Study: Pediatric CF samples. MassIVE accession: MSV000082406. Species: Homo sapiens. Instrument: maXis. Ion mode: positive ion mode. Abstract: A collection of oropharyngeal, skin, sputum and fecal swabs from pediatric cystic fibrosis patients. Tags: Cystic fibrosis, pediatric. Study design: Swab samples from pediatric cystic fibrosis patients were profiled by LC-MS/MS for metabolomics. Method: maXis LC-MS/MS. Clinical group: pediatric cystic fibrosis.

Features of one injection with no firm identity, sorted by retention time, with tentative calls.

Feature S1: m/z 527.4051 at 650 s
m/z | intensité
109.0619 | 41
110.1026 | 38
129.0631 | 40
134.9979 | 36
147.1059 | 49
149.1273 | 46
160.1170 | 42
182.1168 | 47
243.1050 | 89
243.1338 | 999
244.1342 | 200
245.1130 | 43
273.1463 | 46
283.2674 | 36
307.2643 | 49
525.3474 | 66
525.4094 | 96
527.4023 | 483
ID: Best ion formula, uncertain: C32H56NaO4+.
Peak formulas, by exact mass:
m/z 527.4023 C32H56NaO4+ (precursor)
m/z 245.1130 C13H18NaO3+
m/z 243.1338 C14H20NaO2+
m/z 109.0619 C5H10NaO+

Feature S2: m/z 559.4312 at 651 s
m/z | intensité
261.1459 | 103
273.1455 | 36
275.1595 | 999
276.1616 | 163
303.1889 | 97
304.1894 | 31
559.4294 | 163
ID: Best ion formula, uncertain: C33H60NaO5+.
Peak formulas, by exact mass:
m/z 559.4294 C33H60NaO5+ (precursor)
m/z 275.1595 C15H24NaO3+
m/z 261.1459 C14H22NaO3+

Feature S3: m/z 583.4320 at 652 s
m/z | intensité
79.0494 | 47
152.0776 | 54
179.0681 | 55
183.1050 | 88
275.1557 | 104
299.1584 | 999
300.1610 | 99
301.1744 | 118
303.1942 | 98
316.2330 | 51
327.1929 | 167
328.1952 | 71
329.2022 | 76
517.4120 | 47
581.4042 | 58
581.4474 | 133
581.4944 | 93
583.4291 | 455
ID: Best ion formula, uncertain: C37H59O5+. This scan alone may not settle the call. Some main peaks are unassigned, so the spectrum may be mixed.

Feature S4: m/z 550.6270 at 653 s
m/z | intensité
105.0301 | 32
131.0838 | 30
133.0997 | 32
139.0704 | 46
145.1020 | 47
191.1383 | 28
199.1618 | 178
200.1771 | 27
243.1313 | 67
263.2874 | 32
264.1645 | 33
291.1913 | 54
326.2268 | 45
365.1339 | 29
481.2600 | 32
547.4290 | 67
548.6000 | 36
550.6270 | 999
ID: Best ion formula, uncertain: C38H80N+.

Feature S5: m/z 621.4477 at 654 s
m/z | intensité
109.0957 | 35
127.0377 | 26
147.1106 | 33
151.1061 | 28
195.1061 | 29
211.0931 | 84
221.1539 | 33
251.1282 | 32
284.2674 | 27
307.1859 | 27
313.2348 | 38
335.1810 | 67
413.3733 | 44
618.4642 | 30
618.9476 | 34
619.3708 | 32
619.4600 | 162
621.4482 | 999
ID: Best ion formula, uncertain: C38H62NaO5+. Another ion of the same compound would help confirm this.

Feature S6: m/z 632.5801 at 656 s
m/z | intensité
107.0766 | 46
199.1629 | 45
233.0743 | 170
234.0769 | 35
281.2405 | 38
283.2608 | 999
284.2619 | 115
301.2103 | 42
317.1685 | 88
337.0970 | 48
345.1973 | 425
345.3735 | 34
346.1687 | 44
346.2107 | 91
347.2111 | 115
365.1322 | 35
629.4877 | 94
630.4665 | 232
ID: The ion is C37H78NO6+. This scan alone may not settle the call.

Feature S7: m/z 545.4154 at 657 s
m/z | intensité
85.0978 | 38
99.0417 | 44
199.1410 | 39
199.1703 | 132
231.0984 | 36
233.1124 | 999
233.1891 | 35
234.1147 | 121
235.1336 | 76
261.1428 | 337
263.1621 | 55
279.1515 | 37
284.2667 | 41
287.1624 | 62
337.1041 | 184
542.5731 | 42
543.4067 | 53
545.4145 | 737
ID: Best ion formula, uncertain: C32H58NaO5+. This scan alone may not settle the call. Some main peaks are unassigned, so the spectrum may be mixed.

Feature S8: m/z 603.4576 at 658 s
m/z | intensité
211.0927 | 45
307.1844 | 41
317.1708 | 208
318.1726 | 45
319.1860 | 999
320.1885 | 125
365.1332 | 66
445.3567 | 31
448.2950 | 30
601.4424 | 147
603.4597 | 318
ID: Best ion formula, uncertain: C35H64NaO6+.
Peak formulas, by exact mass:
m/z 603.4597 C35H64NaO6+ (precursor)
m/z 319.1860 C17H28NaO4+
m/z 317.1708 C17H26NaO4+
m/z 211.0927 C9H16NaO4+
Candidates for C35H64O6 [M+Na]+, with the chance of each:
0.10 Giganin, CCCCCCCCCCCCCCC(O)C(O)CCC=CCCC(O)CCCCCC(O)CC1=CC(C)OC1=O
0.05 Murisolin, CCCCCCCCCCCCC(O)C1CCC(C(O)CCCCCCCCCCC(O)CC2=CC(C)OC2=O)O1
0.04 CCCCCCCCCCCCCCC(O)C1CC(O)C(CCCCCCCCCC(O)CC2=CC(C)OC2=O)O1
0.04 Corossoline, CCCCCCCCCCCCC(O)C1CCC(C(O)CCCCC(O)CCCCCCCC2=CC(C)OC2=O)O1
0.03 Longifolicin, CCCCCCCCCCCCCCC(O)C1CCC(C(O)CCC(O)CCCCCCCC2=CC(C)OC2=O)O1
0.74 none of these

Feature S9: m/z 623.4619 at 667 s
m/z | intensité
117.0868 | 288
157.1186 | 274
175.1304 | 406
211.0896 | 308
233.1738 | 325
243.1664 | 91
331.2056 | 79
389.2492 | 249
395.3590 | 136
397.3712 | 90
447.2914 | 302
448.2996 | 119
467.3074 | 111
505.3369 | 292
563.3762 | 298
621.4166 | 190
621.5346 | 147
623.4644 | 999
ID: Best ion formula, uncertain: C38H64NaO5+. Another ion of the same compound would help confirm this. Some main peaks are unassigned, so the spectrum may be mixed.

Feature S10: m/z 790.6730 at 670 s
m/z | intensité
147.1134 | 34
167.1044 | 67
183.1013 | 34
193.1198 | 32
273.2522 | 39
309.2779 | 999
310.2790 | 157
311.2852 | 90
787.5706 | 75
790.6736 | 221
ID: Best ion formula, uncertain: C45H92NO9+.
Peak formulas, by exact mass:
m/z 790.6736 C45H92NO9+ (precursor)
m/z 309.2779 C20H37O2+
Candidates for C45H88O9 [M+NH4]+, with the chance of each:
0.13 CCCCCCCCC=CCCCCCCCC(=O)OCCOCCOCCOCCOCCOCCOCCOCCCCCCCCCCCCC (in silico)
0.87 none of these

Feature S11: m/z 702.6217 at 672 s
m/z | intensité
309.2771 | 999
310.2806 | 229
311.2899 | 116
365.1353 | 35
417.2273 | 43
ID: Best ion formula, uncertain: C41H84NO7+.
Peak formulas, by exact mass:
m/z 309.2771 C20H37O2+

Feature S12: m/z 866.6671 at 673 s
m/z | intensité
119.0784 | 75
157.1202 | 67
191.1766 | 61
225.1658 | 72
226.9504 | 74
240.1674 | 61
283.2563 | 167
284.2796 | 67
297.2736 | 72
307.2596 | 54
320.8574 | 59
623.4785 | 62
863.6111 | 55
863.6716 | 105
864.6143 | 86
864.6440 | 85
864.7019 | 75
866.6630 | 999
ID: Best ion formula, uncertain: C48H93NNaO10+. Another ion of the same compound would help confirm this.

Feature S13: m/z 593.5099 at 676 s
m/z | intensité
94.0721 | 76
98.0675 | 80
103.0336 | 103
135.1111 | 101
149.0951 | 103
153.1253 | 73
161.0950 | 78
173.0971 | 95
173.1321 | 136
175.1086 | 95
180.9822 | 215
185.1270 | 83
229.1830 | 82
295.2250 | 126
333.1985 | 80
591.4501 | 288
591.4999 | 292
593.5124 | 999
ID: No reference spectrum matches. No confident formula. Small ions: 173.1321 C13H17+.

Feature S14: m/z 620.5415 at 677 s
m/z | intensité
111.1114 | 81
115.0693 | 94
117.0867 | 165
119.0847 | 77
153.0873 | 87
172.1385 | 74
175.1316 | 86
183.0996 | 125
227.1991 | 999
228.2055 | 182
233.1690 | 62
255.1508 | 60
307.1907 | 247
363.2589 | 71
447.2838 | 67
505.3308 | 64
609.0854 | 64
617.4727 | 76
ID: Tentatively CCCCCCCCCCCCCOCCOCCOCCOCCOCCOC(=O)CCCCCCCCCCC or a related isomer (C35H70O7, [M+NH4]+). This scan alone may not settle the call.
Peak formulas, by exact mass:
m/z 227.1991 C14H27O2+
m/z 175.1316 C9H19O3+
m/z 119.0847 C9H11+
Candidates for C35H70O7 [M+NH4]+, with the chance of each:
0.51 CCCCCCCCCCCCCOCCOCCOCCOCCOCCOC(=O)CCCCCCCCCCC
0.49 none of these

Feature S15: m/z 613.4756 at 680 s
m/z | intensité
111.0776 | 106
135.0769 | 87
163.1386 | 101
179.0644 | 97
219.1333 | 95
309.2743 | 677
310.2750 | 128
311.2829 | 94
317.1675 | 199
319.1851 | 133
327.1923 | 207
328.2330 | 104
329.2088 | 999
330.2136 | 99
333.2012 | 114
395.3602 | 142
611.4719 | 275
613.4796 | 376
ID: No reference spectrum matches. No confident formula.
